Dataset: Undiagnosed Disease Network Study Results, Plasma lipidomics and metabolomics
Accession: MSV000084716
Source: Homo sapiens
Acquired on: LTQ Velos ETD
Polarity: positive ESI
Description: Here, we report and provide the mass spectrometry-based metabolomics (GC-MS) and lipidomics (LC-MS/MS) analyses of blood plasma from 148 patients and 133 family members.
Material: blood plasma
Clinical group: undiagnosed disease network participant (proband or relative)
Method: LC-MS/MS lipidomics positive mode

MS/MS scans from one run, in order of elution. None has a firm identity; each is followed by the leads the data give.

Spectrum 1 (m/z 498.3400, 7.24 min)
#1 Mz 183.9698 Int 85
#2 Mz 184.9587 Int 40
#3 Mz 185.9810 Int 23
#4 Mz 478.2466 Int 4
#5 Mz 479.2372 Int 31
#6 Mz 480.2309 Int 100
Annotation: Tentative composition C27H48NO7+. This scan alone may not settle the call. Much of the strong signal is not assigned to this ion.

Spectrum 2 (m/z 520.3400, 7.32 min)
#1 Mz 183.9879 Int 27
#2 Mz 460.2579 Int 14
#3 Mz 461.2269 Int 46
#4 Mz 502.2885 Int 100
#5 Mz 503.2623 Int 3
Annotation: The ion is C26H51NO7P+. This scan alone may not settle the call. Much of the strong signal is not assigned to this ion.

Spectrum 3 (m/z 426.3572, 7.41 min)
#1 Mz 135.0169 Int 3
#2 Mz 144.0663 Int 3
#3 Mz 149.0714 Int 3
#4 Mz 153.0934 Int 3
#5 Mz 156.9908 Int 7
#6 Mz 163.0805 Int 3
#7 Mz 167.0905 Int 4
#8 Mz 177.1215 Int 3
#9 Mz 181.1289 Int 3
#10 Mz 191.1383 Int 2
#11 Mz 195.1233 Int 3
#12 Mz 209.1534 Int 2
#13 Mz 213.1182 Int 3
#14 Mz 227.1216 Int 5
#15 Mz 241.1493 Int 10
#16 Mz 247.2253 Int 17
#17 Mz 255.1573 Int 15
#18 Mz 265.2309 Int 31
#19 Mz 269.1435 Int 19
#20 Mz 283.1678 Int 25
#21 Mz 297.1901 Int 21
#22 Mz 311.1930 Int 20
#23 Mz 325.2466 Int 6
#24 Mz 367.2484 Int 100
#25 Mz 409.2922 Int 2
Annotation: Tentative composition C25H48NO4+. This scan alone may not settle the call. Much of the strong signal is not assigned to this ion.

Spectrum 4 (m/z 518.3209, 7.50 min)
#1 Mz 104.1069 Int 41 (C5H14NO+)
#2 Mz 146.9819 Int 10 (C2H5NaO4P+)
#3 Mz 313.2738 Int 7 (C19H37O3+)
#4 Mz 459.2484 Int 100 (C21H41NaO7P+ (loss of C3H9N))
#5 Mz 518.3223 Int 5 (C24H50NNaO7P+ precursor)
Annotation: Likely the lipid LPC 16:0 (C24H50NO7P, [M+Na]+).

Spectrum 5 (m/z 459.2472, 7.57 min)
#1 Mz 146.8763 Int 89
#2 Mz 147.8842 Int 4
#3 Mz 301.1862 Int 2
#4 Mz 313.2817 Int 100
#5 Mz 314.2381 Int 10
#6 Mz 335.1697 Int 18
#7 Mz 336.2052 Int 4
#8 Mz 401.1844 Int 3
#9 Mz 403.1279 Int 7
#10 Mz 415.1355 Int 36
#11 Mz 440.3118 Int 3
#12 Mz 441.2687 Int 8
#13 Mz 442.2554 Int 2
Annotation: Tentative composition C21H41NaO7P+. This scan alone may not settle the call. Much of the strong signal is not assigned to this ion.

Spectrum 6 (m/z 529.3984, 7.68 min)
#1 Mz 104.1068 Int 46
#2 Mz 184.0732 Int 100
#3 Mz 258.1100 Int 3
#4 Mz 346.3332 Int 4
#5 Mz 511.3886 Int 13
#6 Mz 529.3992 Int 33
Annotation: Formula candidates: C32H53N2O4+ (89% of fragment height); C25H58N2O7P+ (96% of fragment height). The first would be C32H52N2O4 as [M+H]+. Assuming C32H53N2O4+: main product ions: 511.3886 C32H51N2O3+, 104.1068 C5H14NO+. Mass differences fit H2O to 511.3886.

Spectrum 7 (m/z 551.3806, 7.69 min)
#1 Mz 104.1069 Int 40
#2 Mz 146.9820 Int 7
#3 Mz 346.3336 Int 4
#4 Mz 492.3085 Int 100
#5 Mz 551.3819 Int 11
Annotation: Mass differences fit C3H9N to 492.3085. Low-mass fragments fit 104.1069 C5H14NO+. Often a marker: 104.1069 (choline); isomers are possible.

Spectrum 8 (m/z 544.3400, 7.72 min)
#1 Mz 104.1069 Int 44 (C5H14NO+)
#2 Mz 146.9819 Int 3
#3 Mz 485.2644 Int 100 (C25H42O7P+ (loss of C3H9N))
#4 Mz 544.3383 Int 30 (C28H51NO7P+ precursor)
Annotation: Likely the lipid LPC 20:4 (C28H50NO7P, [M+H]+).

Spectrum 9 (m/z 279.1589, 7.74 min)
#1 Mz 95.0853 Int 5 (C7H11+)
#2 Mz 109.1010 Int 2
#3 Mz 123.1172 Int 2
#4 Mz 137.1317 Int 3
#5 Mz 149.0233 Int 100 (C8H5O3+)
#6 Mz 261.2214 Int 2
Annotation: [M+H]+ of C16H22O4; a weak lead is Dibutyl phthalate, CCCCOC(=O)c1ccccc1C(=O)OCCCC or something close to it. Likely class: Benzene and substituted derivatives.
Chance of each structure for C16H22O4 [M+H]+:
  52% Dibutyl phthalate, CCCCOC(=O)c1ccccc1C(=O)OCCCC
  7% Diisobutyl phthalate, CC(C)COC(=O)c1ccccc1C(=O)OCC(C)C
  5% MEHP, CCCCC(CC)COC(=O)c1ccccc1C(=O)O
  36% something else

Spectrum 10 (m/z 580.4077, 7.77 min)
#1 Mz 104.1069 Int 22 (C5H14NO+)
#2 Mz 128.1275 Int 5
#3 Mz 184.0733 Int 100 (C5H15NO4P+)
#4 Mz 187.8354 Int 5
#5 Mz 281.3094 Int 5
#6 Mz 323.6718 Int 5
#7 Mz 337.0252 Int 21
#8 Mz 338.7610 Int 5
#9 Mz 393.0866 Int 36
#10 Mz 469.1160 Int 9
#11 Mz 522.3554 Int 34 (C26H53NO7P+ (loss of C2H6N2))
#12 Mz 525.1802 Int 66
#13 Mz 543.4841 Int 6
#14 Mz 561.4716 Int 11
#15 Mz 563.2524 Int 7
Annotation: Tentative composition C28H59N3O7P+. This scan alone may not settle the call.

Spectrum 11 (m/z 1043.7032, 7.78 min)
#1 Mz 104.1069 Int 55 (C5H14NO+)
#2 Mz 124.9999 Int 3
#3 Mz 184.0734 Int 98 (C5H15NO4P+)
#4 Mz 258.1103 Int 3
#5 Mz 339.2898 Int 3
#6 Mz 504.3456 Int 17
#7 Mz 522.3561 Int 100
Annotation: The ion is C52H105N2O14P2+. Likely class: Glycerophospholipids.

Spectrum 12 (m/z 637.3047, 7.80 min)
#1 Mz 337.0242 Int 6 (C11H15O8P2+)
#2 Mz 393.0869 Int 15 (C15H23O8P2+)
#3 Mz 469.1181 Int 4
#4 Mz 525.1810 Int 34 (C25H35O8P2+)
#5 Mz 581.2436 Int 100 (C29H43O8P2+ (loss of C4H8))
#6 Mz 637.3067 Int 15 (C33H51O8P2+ precursor)
Annotation: Tentative composition C33H51O8P2+. Another ion of the same compound would help confirm this.

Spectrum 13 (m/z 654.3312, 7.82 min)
#1 Mz 92.9559 Int 3
#2 Mz 104.1355 Int 3
#3 Mz 131.8824 Int 2
#4 Mz 135.1397 Int 3
#5 Mz 152.8529 Int 3
#6 Mz 158.0070 Int 2
#7 Mz 180.0366 Int 3
#8 Mz 184.0736 Int 4 (C5H15NO4P+)
#9 Mz 230.2047 Int 2
#10 Mz 237.2468 Int 3
#11 Mz 300.9649 Int 3
#12 Mz 313.1167 Int 3
#13 Mz 369.1823 Int 24 (C19H30O5P+)
#14 Mz 393.0862 Int 10 (C15H23O8P2+)
#15 Mz 462.8586 Int 2
#16 Mz 469.1104 Int 6
#17 Mz 503.7333 Int 3
#18 Mz 525.1773 Int 29
#19 Mz 542.2065 Int 7 (C25H38NO8P2+)
#20 Mz 581.2435 Int 100 (C29H43O8P2+ (loss of C4H11N))
#21 Mz 598.2679 Int 24 (C29H46NO8P2+ (loss of C4H8))
#22 Mz 626.0349 Int 2
#23 Mz 637.3059 Int 47 (C33H51O8P2+ (loss of NH3))
#24 Mz 654.3332 Int 23 (C33H54NO8P2+ precursor)
Annotation: Tentative composition C33H54NO8P2+.

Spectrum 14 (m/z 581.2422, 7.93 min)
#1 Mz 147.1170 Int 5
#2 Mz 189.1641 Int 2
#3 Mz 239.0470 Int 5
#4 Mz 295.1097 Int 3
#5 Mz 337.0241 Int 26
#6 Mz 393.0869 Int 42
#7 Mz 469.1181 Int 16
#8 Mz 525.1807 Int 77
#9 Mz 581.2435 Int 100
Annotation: Formula candidates: C29H43O8P2+ (100% of fragment height). Mass differences fit C4H8 to 525.1807. Low-mass fragments fit 147.1170 C11H15+.

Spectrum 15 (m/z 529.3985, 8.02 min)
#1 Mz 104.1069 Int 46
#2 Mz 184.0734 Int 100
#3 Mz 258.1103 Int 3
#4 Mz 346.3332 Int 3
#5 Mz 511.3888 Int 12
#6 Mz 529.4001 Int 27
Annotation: Formula candidates: C32H53N2O4+ (90% of fragment height); C25H58N2O7P+ (100% of fragment height). The first would be C32H52N2O4 as [M+H]+. Assuming C32H53N2O4+: assigned ions: 511.3888 C32H51N2O3+, 104.1069 C5H14NO+. Mass differences fit H2O to 511.3888.
